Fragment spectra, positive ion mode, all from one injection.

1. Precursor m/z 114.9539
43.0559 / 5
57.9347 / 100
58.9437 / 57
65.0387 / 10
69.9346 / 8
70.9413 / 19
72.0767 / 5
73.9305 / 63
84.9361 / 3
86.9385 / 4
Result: Likely inorganic or metal-containing ion. Confidence 0.80.

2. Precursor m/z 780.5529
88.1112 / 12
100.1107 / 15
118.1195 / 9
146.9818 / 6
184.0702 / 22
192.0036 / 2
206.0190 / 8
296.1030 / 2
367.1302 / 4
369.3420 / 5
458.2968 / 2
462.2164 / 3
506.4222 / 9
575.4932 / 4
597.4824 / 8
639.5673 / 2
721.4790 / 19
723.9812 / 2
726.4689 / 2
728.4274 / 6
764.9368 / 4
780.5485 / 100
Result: Best ion formula, uncertain: C44H79NO8P+.

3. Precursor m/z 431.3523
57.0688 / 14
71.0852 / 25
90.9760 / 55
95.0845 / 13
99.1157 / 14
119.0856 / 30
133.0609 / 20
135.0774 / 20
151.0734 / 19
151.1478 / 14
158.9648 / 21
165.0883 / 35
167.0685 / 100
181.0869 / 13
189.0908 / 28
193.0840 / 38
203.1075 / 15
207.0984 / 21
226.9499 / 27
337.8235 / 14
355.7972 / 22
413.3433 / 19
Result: Losses from the precursor: H2O to 413.3433. Fragments with one fitting formula: 151.1478 C11H19+, 119.0856 C9H11+, 71.0852 C5H11+.

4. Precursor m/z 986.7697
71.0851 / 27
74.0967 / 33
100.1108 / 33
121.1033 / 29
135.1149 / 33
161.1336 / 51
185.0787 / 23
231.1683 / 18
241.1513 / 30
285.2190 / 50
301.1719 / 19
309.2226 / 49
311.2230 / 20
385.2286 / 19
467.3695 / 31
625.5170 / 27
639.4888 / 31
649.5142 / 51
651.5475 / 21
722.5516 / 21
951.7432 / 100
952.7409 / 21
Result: Fragments with one fitting formula: 74.0967 C4H12N+, 71.0851 C5H11+.

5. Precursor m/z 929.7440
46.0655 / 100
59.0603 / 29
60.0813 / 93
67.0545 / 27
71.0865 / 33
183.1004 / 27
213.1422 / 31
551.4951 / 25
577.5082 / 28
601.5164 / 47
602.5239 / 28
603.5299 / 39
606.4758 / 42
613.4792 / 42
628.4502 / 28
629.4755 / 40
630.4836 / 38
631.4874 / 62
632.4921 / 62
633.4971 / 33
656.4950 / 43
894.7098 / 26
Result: Losses from the precursor: H2O + NH3 to 894.7098. Fragments with one fitting formula: 67.0545 C5H7+, 60.0813 C3H10N+, 59.0603 C2H7N2+, 46.0655 C2H8N+.

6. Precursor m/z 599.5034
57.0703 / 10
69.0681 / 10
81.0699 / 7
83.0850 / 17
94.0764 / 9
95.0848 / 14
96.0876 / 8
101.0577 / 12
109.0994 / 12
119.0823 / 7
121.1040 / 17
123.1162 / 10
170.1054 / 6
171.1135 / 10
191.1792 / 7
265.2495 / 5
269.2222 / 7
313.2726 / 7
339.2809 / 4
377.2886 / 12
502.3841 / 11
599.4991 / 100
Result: Fragments with one fitting formula: 123.1162 C9H15+, 95.0848 C7H11+, 83.0850 C6H11+, 81.0699 C6H9+, 57.0703 C4H9+.

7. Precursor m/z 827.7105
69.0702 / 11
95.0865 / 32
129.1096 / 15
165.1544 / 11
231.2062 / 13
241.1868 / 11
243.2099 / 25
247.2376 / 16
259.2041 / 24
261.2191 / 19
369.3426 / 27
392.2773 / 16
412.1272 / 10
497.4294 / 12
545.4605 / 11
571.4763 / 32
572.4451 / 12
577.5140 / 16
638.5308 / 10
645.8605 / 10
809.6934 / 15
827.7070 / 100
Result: Best ion formula, uncertain: C53H95O6+.

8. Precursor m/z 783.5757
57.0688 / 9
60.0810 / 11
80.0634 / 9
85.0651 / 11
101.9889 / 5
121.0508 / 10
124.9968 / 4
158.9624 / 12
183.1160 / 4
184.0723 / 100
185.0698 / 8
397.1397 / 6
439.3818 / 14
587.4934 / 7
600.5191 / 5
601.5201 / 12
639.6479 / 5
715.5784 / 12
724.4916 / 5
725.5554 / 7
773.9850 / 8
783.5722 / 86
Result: Fragments with one fitting formula: 85.0651 C5H9O+, 60.0810 C3H10N+.

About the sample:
Organism or sample type: Homo sapiens
Instrument: 6545 Q-TOF LC/MS
Dataset: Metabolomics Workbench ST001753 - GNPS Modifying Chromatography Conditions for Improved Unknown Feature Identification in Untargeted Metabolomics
